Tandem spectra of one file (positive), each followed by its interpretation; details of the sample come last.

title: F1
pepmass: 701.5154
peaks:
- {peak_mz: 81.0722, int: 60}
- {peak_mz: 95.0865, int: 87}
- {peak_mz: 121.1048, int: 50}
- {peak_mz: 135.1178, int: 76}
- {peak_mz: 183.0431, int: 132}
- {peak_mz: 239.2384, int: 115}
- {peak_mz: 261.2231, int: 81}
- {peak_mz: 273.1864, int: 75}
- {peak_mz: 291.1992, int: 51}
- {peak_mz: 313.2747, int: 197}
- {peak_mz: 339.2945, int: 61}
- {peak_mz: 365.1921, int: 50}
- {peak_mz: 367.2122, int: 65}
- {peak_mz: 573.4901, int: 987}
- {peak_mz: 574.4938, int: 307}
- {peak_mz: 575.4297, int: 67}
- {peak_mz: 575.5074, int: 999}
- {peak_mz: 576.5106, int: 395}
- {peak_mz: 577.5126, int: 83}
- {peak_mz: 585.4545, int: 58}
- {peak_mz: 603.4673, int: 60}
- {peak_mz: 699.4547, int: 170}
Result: C39H74O8P+; most likely C39H73O8P as [M+H]+. No structure assigned. Estimated probability 0.94. Observed at 538 s.
Candidates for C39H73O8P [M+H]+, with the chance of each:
0.30 1-palmitoyl-2-linoleoyl-glycero-3-phosphoethanol, CCCCCC=CCC=CCCCCCCCC(=O)OC(COC(=O)CCCCCCCCCCCCCCC)COP(=O)(O)OCC
0.13 CCCCCC=CCC=CCCCCCCCC(=O)OCC(COP(=O)(O)OCC)OC(=O)CCCCCCCCCCCCCCC
0.03 CCCCCC=CCC=CCCCCCCCC(=O)OC(COC(=O)C(C)CCCCCCCCCCCCC)COP(=O)(O)OCC
0.54 not listed
Peak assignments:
95.0865 = C7H11+
135.1178 = C10H15+
239.2384 = C16H31O+
261.2231 = C18H29O+
273.1864 = C18H25O2+
313.2747 = C19H37O3+
573.4901 = C37H65O4+
575.5074 = C37H67O4+

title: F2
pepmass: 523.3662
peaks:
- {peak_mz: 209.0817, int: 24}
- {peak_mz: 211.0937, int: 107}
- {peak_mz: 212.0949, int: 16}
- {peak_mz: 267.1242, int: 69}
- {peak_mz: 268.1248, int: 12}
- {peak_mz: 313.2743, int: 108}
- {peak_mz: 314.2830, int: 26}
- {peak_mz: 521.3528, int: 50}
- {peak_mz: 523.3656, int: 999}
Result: Tentative composition C28H52NaO7+. Estimated probability 0.52. Observed at 545 s.
Peak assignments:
209.0817 = C11H13O4+
211.0937 = C9H16NaO4+
267.1242 = C14H19O5+
313.2743 = C19H37O3+
523.3656 = C28H52NaO7+ (precursor)

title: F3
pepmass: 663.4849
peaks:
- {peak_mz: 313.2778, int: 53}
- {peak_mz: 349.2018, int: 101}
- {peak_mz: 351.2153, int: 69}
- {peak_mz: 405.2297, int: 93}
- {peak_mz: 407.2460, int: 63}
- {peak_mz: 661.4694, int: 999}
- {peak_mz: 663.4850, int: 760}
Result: C37H68NaO8+; most likely C37H68O8 as [M+Na]+. No structure assigned. Observed at 549 s.

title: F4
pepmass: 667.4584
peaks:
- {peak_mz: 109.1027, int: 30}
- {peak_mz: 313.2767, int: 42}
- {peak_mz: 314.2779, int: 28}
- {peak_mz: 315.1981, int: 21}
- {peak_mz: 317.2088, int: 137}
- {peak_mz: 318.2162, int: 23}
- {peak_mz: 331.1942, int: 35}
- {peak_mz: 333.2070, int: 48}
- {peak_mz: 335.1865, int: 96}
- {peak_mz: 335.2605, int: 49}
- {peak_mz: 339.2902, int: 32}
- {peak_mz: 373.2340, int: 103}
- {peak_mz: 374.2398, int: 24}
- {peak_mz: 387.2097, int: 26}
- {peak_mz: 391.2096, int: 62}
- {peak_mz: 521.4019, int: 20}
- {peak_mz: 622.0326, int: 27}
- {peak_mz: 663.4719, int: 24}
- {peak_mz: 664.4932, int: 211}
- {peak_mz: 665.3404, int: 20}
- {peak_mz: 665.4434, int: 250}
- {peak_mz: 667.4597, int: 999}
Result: Small ions: 109.1027 C8H13+. Observed at 554 s.

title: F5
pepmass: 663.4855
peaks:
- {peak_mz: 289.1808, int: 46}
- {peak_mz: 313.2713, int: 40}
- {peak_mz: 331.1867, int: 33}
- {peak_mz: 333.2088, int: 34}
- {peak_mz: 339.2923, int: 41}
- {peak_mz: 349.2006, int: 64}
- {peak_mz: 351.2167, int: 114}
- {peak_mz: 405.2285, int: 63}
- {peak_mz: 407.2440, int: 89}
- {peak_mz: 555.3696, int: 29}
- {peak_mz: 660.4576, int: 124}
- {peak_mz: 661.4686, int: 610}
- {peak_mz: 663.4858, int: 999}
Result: C37H68NaO8+; most likely C37H68O8 as [M+Na]+. No structure assigned. Observed at 559 s.

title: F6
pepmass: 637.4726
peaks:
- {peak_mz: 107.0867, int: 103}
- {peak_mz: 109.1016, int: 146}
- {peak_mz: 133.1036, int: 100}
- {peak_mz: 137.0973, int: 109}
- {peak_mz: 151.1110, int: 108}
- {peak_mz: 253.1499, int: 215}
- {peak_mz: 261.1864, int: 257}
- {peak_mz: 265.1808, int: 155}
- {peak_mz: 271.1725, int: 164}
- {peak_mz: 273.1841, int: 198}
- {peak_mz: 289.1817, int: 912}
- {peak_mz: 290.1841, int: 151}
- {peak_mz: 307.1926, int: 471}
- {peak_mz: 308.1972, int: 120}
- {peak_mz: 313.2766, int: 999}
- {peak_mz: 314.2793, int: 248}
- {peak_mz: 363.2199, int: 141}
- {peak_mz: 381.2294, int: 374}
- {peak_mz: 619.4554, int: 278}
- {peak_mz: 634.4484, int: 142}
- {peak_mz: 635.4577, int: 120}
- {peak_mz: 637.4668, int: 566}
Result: Small ions: 137.0973 C9H13O+, 109.1016 C8H13+, 107.0867 C8H11+. Observed at 562 s.

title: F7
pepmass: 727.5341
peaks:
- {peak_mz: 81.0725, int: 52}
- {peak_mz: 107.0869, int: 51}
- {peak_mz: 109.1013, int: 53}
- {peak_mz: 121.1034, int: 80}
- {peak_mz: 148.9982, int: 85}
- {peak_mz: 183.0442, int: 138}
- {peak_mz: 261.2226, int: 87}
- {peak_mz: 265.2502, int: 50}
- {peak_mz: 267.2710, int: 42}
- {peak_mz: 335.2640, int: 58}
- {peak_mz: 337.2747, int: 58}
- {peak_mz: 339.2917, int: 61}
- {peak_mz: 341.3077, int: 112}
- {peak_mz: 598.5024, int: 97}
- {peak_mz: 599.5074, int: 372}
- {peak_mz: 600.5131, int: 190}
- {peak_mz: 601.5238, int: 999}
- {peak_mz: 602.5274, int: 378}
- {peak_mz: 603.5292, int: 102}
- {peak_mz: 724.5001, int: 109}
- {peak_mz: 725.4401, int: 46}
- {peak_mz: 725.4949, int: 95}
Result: Tentatively CCC=CCC=CCC=CCCCCCCCC(=O)OC(COC(=O)CCCCCCCCCCCCCCCCC)COP(=O)(O)OCC or a related isomer (C41H75O8P, [M+H]+). Likely class: Glycerophospholipids. Estimated probability 0.50. Observed at 568 s.
Candidates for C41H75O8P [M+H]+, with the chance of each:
0.50 CCC=CCC=CCC=CCCCCCCCC(=O)OC(COC(=O)CCCCCCCCCCCCCCCCC)COP(=O)(O)OCC
0.05 CCCCCC=CCC=CCCCCCCCCCC(=O)OC(COC(=O)CCCCCCCC=CCCCCCC)COP(=O)(O)OCC
0.45 not listed
Peak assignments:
107.0869 = C8H11+
109.1013 = C8H13+
183.0442 = C12H7O2+
261.2226 = C18H29O+
337.2747 = C21H37O3+
339.2917 = C21H39O3+
341.3077 = C21H41O3+
599.5074 = C39H67O4+
601.5238 = C39H69O4+

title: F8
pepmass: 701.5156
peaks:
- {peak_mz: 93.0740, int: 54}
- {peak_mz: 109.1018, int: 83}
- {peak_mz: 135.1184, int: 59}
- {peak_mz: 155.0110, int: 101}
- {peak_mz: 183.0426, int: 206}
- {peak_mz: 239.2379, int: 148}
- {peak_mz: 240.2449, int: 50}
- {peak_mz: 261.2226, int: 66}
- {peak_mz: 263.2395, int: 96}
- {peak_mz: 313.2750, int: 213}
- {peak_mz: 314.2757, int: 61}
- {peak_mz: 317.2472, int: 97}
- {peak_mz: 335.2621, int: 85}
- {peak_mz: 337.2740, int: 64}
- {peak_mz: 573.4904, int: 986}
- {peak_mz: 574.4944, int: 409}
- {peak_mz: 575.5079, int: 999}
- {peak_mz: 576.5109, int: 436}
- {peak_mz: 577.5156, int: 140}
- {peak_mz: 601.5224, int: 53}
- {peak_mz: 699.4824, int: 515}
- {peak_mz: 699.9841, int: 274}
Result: C39H74O8P+; most likely C39H73O8P as [M+H]+. No structure assigned. Likely class: Glycerophospholipids. Estimated probability 0.94. Observed at 570 s.
Candidates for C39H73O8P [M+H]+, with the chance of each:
0.30 1-palmitoyl-2-linoleoyl-glycero-3-phosphoethanol, CCCCCC=CCC=CCCCCCCCC(=O)OC(COC(=O)CCCCCCCCCCCCCCC)COP(=O)(O)OCC
0.13 CCCCCC=CCC=CCCCCCCCC(=O)OCC(COP(=O)(O)OCC)OC(=O)CCCCCCCCCCCCCCC
0.03 CCCCCC=CCC=CCCCCCCCC(=O)OC(COC(=O)C(C)CCCCCCCCCCCCC)COP(=O)(O)OCC
0.54 not listed
Peak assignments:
109.1018 = C8H13+
155.0110 = C3H8O5P+
183.0426 = C5H12O5P+
239.2379 = C16H31O+
261.2226 = C18H29O+
263.2395 = C18H31O+
313.2750 = C19H37O3+
317.2472 = C21H33O2+
337.2740 = C21H37O3+
573.4904 = C37H65O4+
575.5079 = C37H67O4+
601.5224 = C39H69O4+

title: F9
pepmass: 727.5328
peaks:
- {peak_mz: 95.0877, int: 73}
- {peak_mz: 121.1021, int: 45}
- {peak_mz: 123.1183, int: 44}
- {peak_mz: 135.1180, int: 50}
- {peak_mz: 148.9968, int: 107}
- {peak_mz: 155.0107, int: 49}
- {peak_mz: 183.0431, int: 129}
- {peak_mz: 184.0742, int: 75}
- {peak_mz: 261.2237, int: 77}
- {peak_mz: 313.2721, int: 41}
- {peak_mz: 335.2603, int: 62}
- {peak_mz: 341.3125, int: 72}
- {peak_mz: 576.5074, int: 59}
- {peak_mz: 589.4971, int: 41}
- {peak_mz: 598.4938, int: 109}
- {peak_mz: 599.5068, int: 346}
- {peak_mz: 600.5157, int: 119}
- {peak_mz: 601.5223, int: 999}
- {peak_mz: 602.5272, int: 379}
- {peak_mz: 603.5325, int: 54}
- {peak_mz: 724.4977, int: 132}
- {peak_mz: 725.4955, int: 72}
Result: Tentatively CCC=CCC=CCC=CCCCCCCCC(=O)OC(COC(=O)CCCCCCCCCCCCCCCCC)COP(=O)(O)OCC or a related isomer (C41H75O8P, [M+H]+). Estimated probability 0.51. Observed at 573 s.
Candidates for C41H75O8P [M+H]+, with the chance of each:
0.51 CCC=CCC=CCC=CCCCCCCCC(=O)OC(COC(=O)CCCCCCCCCCCCCCCCC)COP(=O)(O)OCC
0.05 CCCCCC=CCC=CCCCCCCCCCC(=O)OC(COC(=O)CCCCCCCC=CCCCCCC)COP(=O)(O)OCC
0.44 not listed
Peak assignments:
121.1021 = C9H13+
123.1183 = C9H15+
135.1180 = C10H15+
155.0107 = C3H8O5P+
261.2237 = C18H29O+
313.2721 = C19H37O3+
335.2603 = C21H35O3+
589.4971 = C34H70O5P+
599.5068 = C39H67O4+
601.5223 = C39H69O4+

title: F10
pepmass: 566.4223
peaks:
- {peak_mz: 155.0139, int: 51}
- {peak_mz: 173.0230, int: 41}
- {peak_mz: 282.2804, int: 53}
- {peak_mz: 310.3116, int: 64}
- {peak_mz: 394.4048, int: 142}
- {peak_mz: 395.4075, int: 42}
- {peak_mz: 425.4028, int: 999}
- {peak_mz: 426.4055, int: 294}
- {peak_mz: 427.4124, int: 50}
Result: Probably LPE 24:0, C29H60NO7P, as [M+H]+. Estimated probability 0.81. Observed at 576 s.
Peak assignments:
282.2804 = C18H36NO+
310.3116 = C20H40NO+
394.4048 = C26H52NO+
425.4028 = C27H53O3+
427.4124 = C27H55O3+

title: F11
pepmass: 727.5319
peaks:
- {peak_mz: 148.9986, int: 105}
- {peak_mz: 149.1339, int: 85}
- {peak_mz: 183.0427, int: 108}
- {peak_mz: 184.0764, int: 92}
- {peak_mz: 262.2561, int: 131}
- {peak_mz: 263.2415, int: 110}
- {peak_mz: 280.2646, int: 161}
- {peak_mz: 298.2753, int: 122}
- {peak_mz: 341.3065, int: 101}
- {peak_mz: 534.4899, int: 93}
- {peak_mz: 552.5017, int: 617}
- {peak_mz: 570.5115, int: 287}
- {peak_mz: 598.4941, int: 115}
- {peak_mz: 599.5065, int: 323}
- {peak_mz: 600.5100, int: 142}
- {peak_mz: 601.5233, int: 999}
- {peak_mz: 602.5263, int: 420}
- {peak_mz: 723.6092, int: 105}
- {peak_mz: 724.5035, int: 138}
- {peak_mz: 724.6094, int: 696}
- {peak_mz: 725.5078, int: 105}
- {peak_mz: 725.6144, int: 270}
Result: Tentative composition C41H76O8P+. Estimated probability 0.73. Observed at 576 s.
Candidates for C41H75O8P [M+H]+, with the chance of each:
0.30 CCC=CCC=CCC=CCCCCCCCC(=O)OC(COC(=O)CCCCCCCCCCCCCCCCC)COP(=O)(O)OCC
0.11 CCCCCC=CCC=CCCCCCCCCCC(=O)OC(COC(=O)CCCCCCCC=CCCCCCC)COP(=O)(O)OCC
0.59 not listed
Peak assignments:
149.1339 = C11H17+
183.0427 = C5H12O5P+
341.3065 = C21H41O3+
599.5065 = C39H67O4+
601.5233 = C39H69O4+

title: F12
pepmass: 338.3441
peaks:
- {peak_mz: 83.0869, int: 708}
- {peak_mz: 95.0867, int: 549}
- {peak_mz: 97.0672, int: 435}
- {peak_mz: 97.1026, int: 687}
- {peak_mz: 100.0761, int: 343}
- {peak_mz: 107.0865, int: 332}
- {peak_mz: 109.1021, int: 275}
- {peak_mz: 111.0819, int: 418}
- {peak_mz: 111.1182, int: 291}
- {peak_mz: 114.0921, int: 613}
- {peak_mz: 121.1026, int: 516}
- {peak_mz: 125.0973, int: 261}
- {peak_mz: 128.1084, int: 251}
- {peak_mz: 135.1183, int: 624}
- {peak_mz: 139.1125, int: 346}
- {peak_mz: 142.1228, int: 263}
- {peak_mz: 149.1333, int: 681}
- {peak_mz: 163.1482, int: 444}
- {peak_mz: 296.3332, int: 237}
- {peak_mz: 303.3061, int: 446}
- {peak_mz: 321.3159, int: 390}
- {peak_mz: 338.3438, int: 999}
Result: C22H44NO+; most likely C22H43NO as [M+H]+. No structure assigned. Likely class: Fatty Acyls. Estimated probability 0.97. Observed at 584 s.
Peak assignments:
83.0869 = C6H11+
95.0867 = C7H11+
97.1026 = C7H13+
100.0761 = C5H10NO+
107.0865 = C8H11+
109.1021 = C8H13+
111.0819 = C7H11O+
111.1182 = C8H15+
114.0921 = C6H12NO+
121.1026 = C9H13+
125.0973 = C8H13O+
128.1084 = C7H14NO+
135.1183 = C10H15+
139.1125 = C9H15O+
142.1228 = C8H16NO+
149.1333 = C11H17+
163.1482 = C12H19+
296.3332 = C20H42N+
303.3061 = C22H39+
321.3159 = C22H41O+
338.3438 = C22H44NO+ (precursor)

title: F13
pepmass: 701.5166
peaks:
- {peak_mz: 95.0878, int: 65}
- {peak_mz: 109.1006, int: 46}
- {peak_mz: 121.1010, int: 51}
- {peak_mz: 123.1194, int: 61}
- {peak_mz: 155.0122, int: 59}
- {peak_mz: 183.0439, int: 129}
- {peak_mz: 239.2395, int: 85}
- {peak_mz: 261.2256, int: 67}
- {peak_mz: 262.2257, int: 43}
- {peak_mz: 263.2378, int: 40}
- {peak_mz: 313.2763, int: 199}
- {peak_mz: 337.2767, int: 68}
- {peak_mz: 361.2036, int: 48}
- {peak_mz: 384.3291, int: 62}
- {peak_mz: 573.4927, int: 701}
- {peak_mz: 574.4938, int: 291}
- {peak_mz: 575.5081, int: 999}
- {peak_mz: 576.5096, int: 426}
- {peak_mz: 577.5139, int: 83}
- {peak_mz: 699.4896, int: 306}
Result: C39H74O8P+; most likely C39H73O8P as [M+H]+. No structure assigned. Likely class: Glycerophospholipids. Estimated probability 0.96. Observed at 584 s.
Candidates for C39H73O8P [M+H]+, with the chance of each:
0.30 1-palmitoyl-2-linoleoyl-glycero-3-phosphoethanol, CCCCCC=CCC=CCCCCCCCC(=O)OC(COC(=O)CCCCCCCCCCCCCCC)COP(=O)(O)OCC
0.13 CCCCCC=CCC=CCCCCCCCC(=O)OCC(COP(=O)(O)OCC)OC(=O)CCCCCCCCCCCCCCC
0.03 CCCCCC=CCC=CCCCCCCCC(=O)OC(COC(=O)C(C)CCCCCCCCCCCCC)COP(=O)(O)OCC
0.54 not listed
Peak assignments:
109.1006 = C8H13+
121.1010 = C9H13+
183.0439 = C12H7O2+
263.2378 = C18H31O+
313.2763 = C19H37O3+
337.2767 = C21H37O3+
361.2036 = C21H29O5+
573.4927 = C37H65O4+
575.5081 = C37H67O4+

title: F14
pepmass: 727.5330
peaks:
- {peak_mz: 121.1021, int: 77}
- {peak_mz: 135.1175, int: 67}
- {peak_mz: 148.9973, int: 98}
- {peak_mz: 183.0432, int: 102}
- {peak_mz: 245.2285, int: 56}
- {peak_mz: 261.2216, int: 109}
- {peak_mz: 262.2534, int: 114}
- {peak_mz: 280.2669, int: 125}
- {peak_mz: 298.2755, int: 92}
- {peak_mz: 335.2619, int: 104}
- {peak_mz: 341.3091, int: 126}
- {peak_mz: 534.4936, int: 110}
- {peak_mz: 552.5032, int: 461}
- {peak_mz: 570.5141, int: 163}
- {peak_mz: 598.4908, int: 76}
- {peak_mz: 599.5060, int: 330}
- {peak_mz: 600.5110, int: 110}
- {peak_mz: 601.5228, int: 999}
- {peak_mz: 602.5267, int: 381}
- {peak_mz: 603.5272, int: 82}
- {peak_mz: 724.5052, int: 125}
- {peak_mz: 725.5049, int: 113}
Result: C41H76O8P+; most likely C41H75O8P as [M+H]+. No structure assigned. Estimated probability 0.71. Observed at 585 s.
Candidates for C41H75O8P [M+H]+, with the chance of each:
0.43 CCC=CCC=CCC=CCCCCCCCC(=O)OC(COC(=O)CCCCCCCCCCCCCCCCC)COP(=O)(O)OCC
0.11 CCCCCC=CCC=CCCCCCCCCCC(=O)OC(COC(=O)CCCCCCCC=CCCCCCC)COP(=O)(O)OCC
0.46 not listed
Peak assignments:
121.1021 = C9H13+
135.1175 = C10H15+
245.2285 = C18H29+
261.2216 = C18H29O+
599.5060 = C39H67O4+
601.5228 = C39H69O4+

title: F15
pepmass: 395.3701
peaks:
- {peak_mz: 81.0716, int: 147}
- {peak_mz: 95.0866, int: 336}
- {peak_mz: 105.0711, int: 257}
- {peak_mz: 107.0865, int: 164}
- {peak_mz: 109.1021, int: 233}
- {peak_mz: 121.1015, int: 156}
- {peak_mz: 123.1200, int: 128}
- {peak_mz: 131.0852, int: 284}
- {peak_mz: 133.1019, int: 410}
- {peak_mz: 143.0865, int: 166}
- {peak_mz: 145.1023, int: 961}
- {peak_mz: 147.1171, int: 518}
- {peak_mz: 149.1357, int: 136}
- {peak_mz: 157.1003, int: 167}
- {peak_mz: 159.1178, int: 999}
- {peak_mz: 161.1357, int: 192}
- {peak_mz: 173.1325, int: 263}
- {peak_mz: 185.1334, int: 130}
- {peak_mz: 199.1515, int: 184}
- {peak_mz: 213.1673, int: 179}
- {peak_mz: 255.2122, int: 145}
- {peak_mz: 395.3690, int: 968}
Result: Tentative composition C29H47+. Likely class: Steroids and steroid derivatives. Estimated probability 0.88. Observed at 585 s.
Candidates, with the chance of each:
0.19 Ikshusterol, CCC(CCC(C)C1CCC2C3C(O)C=C4CC(O)CCC4(C)C3CCC12C)C(C)C as [M+H-2H2O]+
0.04 Stigmast-4-ene-3,6-diol, CCC(CCC(C)C1CCC2C3CC(O)C4=CC(O)CCC4(C)C3CCC12C)C(C)C as [M+H-2H2O]+
0.04 CCC(CCC(C)C1CCC2C3C=CC4=CC=CCC4(C)C3CCC12C)C(C)C as [M+H]+
0.73 not listed
Peak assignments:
95.0866 = C7H11+
105.0711 = C8H9+
107.0865 = C8H11+
109.1021 = C8H13+
121.1015 = C9H13+
131.0852 = C10H11+
133.1019 = C10H13+
143.0865 = C11H11+
145.1023 = C11H13+
147.1171 = C11H15+
157.1003 = C12H13+
159.1178 = C12H15+
173.1325 = C13H17+
185.1334 = C14H17+
255.2122 = C19H27+
395.3690 = C29H47+ (precursor)

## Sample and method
Source given for the study: food metagenome
MS platform: maXis
Preparation in this study: Standard ethanol extraction; C18 reversed-phase UHPLC; Bruker maXis Impact Q-TOF, positive polarity LC-MS/MS.
Sample: treatment: raw; method: C18 RP-UHPLC, positive mode, maXis Impact; extract: ethanol; material: cauliflower
Study: GFOP - Food - Plate12 fruit vegetable
MassIVE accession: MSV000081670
